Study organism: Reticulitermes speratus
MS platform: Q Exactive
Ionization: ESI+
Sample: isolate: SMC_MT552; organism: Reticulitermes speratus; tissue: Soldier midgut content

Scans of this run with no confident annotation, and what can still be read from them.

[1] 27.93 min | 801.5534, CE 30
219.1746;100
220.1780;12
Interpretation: Tentatively CC(C)(C)c1cc(Cn2c(=O)n(Cc3cc(C(C)(C)C)c(O)c(C(C)(C)C)c3)c(=O)n(Cc3ccc(C(C)(C)C)c(O)c3C(C)(C)C)c2=O)cc(C(C)(C)C)c1O or a related isomer (C48H69N3O6, [M+NH4]+). A better scan would help confirm this.
Candidates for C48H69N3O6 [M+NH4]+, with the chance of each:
30% Irganox 3114, CC(C)(C)c1cc(Cn2c(=O)n(Cc3cc(C(C)(C)C)c(O)c(C(C)(C)C)c3)c(=O)n(Cc3cc(C(C)(C)C)c(O)c(C(C)(C)C)c3)c2=O)cc(C(C)(C)C)c1O
4% CC(C)(C)c1cc(Cn2c(=O)n(Cc3cc(C(C)(C)C)c(O)c(C(C)(C)C)c3)c(=O)n(Cc3ccc(C(C)(C)C)c(O)c3C(C)(C)C)c2=O)cc(C(C)(C)C)c1O
66% other
Peaks:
219.1746 = C15H23O+

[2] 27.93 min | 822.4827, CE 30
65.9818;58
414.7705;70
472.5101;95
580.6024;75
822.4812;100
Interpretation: Best ion formula, uncertain: C48H69KN3O6+. This ion alone may not settle the call. Some main peaks are unassigned, so the spectrum may be mixed.

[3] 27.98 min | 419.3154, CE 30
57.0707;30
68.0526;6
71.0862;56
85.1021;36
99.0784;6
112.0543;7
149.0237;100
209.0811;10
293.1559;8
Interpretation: C26H43O4+; most likely C26H42O4 as [M+H]+. No structure assigned. Class: Benzene and substituted derivatives.
Candidates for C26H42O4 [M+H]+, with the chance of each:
30% Diisononyl phthalate, CC(C)CCCCCCOC(=O)c1ccccc1C(=O)OCCCCCCC(C)C
5% Bis(3,5,5-trimethylhexyl) phthalate, CC(CCOC(=O)c1ccccc1C(=O)OCCC(C)CC(C)(C)C)CC(C)(C)C
3% bis(2,4-dimethylheptyl) benzene-1,2-dicarboxylate, CCCC(C)CC(C)COC(=O)c1ccccc1C(=O)OCC(C)CC(C)CCC
62% other
Peaks:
209.0811 = C11H13O4+
149.0237 = C8H5O3+
85.1021 = C6H13+
71.0862 = C5H11+
57.0707 = C4H9+

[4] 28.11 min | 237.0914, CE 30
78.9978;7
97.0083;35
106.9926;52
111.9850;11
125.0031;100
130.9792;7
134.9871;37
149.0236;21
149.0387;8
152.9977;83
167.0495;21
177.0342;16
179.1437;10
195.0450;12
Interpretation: Not annotated. The spectrum may be mixed.

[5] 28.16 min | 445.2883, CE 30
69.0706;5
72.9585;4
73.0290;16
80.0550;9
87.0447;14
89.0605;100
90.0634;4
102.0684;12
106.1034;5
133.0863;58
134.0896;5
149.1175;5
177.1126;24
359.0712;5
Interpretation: Unassigned.

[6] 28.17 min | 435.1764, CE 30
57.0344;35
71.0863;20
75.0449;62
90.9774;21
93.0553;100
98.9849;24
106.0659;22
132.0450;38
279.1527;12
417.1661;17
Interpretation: Best ion formula, uncertain: C21H27N2O8+.
Candidates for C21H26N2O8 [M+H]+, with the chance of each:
18% O=C(Nc1ccc(Cc2ccc(NC(=O)OCC(O)CO)cc2)cc1)OCC(O)CO (in silico)
82% other
Peaks:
417.1661 = C21H25N2O7+ (H2O lost)
132.0450 = C8H6NO+
106.0659 = C7H8N+
93.0553 = C3H9O3+
75.0449 = C3H7O2+
71.0863 = C5H11+
57.0344 = C3H5O+

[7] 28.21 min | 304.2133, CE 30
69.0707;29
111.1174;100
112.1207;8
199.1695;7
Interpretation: Unassigned. The spectrum may be mixed.

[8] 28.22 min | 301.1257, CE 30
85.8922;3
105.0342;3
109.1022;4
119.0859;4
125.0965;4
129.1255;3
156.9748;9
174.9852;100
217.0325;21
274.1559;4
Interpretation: Ranked ion formulas (unconfirmed): C12H22NaO7+, score 0.56; C18H21O2S+, score 0.32. Top candidate: [M+Na]+ of C12H22O7. If C12H22NaO7+: assigned ions: 217.0325 C6H10NaO7+, 174.9852 C3H4NaO7+, 156.9748 C3H2NaO6+, 125.0965 C8H13O+, 119.0859 C9H11+, 109.1022 C8H13+.

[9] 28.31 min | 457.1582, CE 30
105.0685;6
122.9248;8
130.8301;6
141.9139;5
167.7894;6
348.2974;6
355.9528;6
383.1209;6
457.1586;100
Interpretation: Composition C21H26N2NaO8+; not identified further. This ion alone may not settle the call.

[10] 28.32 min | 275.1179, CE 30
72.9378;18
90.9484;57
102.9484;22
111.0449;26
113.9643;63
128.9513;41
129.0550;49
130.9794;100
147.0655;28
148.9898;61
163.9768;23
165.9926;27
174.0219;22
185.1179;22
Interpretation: Probably not a sample metabolite as such: iron adduct ion, FeC11H25NO3+.

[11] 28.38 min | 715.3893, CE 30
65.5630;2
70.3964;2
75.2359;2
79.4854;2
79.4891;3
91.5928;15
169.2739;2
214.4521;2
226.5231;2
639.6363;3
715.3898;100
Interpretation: Best ion formula, uncertain: C42H61KO5P+. This ion alone may not settle the call.

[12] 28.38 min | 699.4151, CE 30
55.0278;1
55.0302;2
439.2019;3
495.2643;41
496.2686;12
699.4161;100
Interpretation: C42H61NaO5P+; most likely C42H61O5P as [M+Na]+. No structure assigned. This ion alone may not settle the call.
Peaks:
699.4161 = precursor
495.2643 = C28H41NaO4P+
439.2019 = C24H33NaO4P+

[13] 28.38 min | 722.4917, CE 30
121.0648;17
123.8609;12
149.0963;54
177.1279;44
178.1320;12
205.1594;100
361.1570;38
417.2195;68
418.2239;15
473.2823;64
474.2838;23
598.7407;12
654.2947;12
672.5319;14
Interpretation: No confident match or formula.

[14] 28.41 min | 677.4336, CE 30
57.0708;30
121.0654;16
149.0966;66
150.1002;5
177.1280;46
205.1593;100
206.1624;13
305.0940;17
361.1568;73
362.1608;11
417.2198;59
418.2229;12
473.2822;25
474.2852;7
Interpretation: C42H62O5P+; most likely C42H61O5P as [M+H]+. No structure assigned.
Candidates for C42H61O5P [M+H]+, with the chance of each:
18% Cc1cc(CCCOP2(=O)Oc3c(cc(C(C)(C)C)cc3C(C)(C)C)-c3cc(C(C)(C)C)cc(C(C)(C)C)c3O2)cc(C(C)(C)C)c1O
82% other
Peaks:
473.2822 = C28H42O4P+
417.2198 = C24H34O4P+
361.1568 = C20H26O4P+
305.0940 = C16H18O4P+
205.1593 = C14H21O+
177.1280 = C12H17O+
149.0966 = C10H13O+
121.0654 = C8H9O+
57.0708 = C4H9+

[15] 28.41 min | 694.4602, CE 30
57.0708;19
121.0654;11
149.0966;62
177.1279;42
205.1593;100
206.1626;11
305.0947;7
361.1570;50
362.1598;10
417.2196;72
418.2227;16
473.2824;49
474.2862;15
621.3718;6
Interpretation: C42H65NO5P+; most likely C42H61O5P as [M+NH4]+. No structure assigned. This ion alone may not settle the call.
Peaks:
621.3718 = C38H54O5P+ (C4H11N lost)
473.2824 = C28H42O4P+
417.2196 = C24H34O4P+
361.1570 = C20H26O4P+
305.0947 = C16H18O4P+
205.1593 = C14H21O+
177.1279 = C12H17O+
149.0966 = C10H13O+
121.0654 = C8H9O+
57.0708 = C4H9+

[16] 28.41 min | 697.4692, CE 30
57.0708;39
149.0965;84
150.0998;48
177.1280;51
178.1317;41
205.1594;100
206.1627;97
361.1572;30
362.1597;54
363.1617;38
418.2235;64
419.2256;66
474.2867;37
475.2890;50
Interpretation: No confident match or formula.

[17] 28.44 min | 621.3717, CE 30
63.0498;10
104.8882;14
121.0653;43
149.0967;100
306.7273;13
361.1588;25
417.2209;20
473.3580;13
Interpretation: No annotation.

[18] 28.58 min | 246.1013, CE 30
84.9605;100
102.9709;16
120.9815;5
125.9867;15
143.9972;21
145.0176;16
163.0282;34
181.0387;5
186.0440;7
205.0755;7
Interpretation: Probably not a sample metabolite as such: calcium adduct ion, CaC9H20NO4+.

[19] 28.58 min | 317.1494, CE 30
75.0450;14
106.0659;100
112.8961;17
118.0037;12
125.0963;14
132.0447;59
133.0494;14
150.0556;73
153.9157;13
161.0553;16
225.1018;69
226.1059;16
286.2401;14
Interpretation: C17H21N2O4+; most likely C17H20N2O4 as [M+H]+. No structure assigned.
Candidates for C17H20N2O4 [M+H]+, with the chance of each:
18% Nc1ccc(Cc2ccc(NC(=O)OCC(O)CO)cc2)cc1 (in silico)
82% other
Peaks:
161.0553 = C5H9N2O4+
150.0556 = C8H8NO2+
132.0447 = C8H6NO+
125.0963 = C8H13O+
106.0659 = C7H8N+
75.0450 = C3H7O2+

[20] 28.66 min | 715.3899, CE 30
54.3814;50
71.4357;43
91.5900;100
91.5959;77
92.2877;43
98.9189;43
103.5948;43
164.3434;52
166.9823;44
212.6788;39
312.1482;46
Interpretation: Best ion formula, uncertain: C42H61KO5P+. This ion alone may not settle the call. Some main peaks are unassigned, so the spectrum may be mixed.

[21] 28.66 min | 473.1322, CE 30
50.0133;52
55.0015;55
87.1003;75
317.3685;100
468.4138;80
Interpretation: Composition C21H26KN2O8+; not identified further. This ion alone may not settle the call. Some main peaks are unassigned, so the spectrum may be mixed.

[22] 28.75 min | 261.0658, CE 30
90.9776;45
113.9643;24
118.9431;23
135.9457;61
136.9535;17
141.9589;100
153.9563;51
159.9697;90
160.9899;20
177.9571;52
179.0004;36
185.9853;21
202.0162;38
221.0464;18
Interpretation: Probably not a sample metabolite as such: iron adduct ion, FeC9H19NO4+.

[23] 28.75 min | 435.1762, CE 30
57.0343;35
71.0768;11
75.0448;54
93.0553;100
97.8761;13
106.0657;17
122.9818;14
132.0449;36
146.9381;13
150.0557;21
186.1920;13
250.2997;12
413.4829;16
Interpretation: Best ion formula, uncertain: C21H27N2O8+.
Candidates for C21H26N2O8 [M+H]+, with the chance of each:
18% O=C(Nc1ccc(Cc2ccc(NC(=O)OCC(O)CO)cc2)cc1)OCC(O)CO (in silico)
82% other
Peaks:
150.0557 = C8H8NO2+
132.0449 = C8H6NO+
106.0657 = C7H8N+
93.0553 = C3H9O3+
75.0448 = C3H7O2+
57.0343 = C3H5O+

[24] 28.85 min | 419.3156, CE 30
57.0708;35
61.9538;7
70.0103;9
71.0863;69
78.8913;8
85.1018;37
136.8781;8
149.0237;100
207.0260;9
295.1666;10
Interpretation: C26H43O4+; most likely C26H42O4 as [M+H]+. No structure assigned. Class: Benzene and substituted derivatives.
Candidates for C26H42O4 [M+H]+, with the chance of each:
30% Diisononyl phthalate, CC(C)CCCCCCOC(=O)c1ccccc1C(=O)OCCCCCCC(C)C
5% Bis(3,5,5-trimethylhexyl) phthalate, CC(CCOC(=O)c1ccccc1C(=O)OCCC(C)CC(C)(C)C)CC(C)(C)C
3% bis(2,4-dimethylheptyl) benzene-1,2-dicarboxylate, CCCC(C)CC(C)COC(=O)c1ccccc1C(=O)OCC(C)CC(C)CCC
62% other
Peaks:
149.0237 = C8H5O3+
85.1018 = C6H13+
71.0863 = C5H11+
57.0708 = C4H9+

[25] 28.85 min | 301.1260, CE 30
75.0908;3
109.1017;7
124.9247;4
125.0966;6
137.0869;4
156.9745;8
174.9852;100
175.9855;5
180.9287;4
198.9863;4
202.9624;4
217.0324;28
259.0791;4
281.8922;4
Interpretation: Ranked ion formulas (unconfirmed): C12H22NaO7+, score 0.49; C18H21O2S+, score 0.28.

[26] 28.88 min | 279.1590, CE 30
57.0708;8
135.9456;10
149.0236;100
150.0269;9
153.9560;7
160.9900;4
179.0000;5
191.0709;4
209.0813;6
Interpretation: C16H23O4+; most likely C16H22O4 as [M+H]+. No structure assigned. Class: Benzene and substituted derivatives. A better scan would help confirm this.
Candidates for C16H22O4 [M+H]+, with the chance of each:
30% Dibutyl phthalate, CCCCOC(=O)c1ccccc1C(=O)OCCCC
8% Diisobutyl phthalate, CC(C)COC(=O)c1ccccc1C(=O)OCC(C)C
62% other
Peaks:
209.0813 = C11H13O4+ (C5H10 lost)
191.0709 = C11H11O3+ (C5H12O lost)
149.0236 = C8H5O3+
57.0708 = C4H9+

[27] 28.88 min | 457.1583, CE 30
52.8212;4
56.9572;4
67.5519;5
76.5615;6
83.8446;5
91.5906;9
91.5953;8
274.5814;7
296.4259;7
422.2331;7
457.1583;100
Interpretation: Composition C21H26N2NaO8+; not identified further. This ion alone may not settle the call.

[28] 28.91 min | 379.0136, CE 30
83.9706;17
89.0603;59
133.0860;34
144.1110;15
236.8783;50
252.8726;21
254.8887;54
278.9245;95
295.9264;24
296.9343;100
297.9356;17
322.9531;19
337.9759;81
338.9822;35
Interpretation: Reads as inorganic or metal-containing ion.

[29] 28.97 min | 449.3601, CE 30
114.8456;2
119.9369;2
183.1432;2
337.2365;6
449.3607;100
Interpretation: Best ion formula, uncertain: C26H50NaO4+.
Candidates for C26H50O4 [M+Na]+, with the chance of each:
31% Dioctyl sebacate, CCCCCCCCOC(=O)CCCCCCCCC(=O)OCCCCCCCC
69% other
Peaks:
449.3607 = precursor
337.2365 = C18H34NaO4+
